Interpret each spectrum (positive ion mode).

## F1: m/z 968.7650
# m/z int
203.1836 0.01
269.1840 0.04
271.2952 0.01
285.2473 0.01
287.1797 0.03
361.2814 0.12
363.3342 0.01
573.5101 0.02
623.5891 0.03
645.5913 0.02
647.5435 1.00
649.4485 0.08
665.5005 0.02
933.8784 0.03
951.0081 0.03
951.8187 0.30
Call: Ion formula probably C63H102NO6+. This scan alone may not settle the call. (p = 0.77). Elutes at 26.6 min.

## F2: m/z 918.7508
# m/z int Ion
267.2154 0.02
285.1810 0.03
287.1851 0.03
335.2855 0.02
337.2114 0.05
573.5049 0.04 C34H69O6+
595.5001 0.05
597.5284 0.63
599.5264 0.69 C39H69NO3+•
601.6127 0.04
619.5231 0.10
621.5134 0.26
623.5234 0.21 C38H71O6+
625.4529 0.02
647.6248 0.03
883.7490 0.07
901.6745 1.00
902.4520 0.02
Call: Ion formula probably C59H100NO6+. Class: Glycerolipids. (p = 0.78). Elutes at 26.6 min.

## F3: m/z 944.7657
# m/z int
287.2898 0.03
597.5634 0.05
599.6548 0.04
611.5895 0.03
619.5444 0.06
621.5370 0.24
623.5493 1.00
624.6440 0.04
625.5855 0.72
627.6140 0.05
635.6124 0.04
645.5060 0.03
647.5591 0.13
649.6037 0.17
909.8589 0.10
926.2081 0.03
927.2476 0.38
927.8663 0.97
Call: Ion formula probably C61H102NO6+. Much of the strong signal is not assigned to this ion. Elutes at 26.6 min.

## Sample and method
Source given for the study: soil microbial community
Mass spectrometer: LTQ Orbitrap Velos Pro
Preparation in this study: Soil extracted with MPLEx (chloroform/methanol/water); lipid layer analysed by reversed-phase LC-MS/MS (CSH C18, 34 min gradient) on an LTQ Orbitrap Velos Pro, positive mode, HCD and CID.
Material: arid grassland soil
Time: 10 min after wet-up
Treatment: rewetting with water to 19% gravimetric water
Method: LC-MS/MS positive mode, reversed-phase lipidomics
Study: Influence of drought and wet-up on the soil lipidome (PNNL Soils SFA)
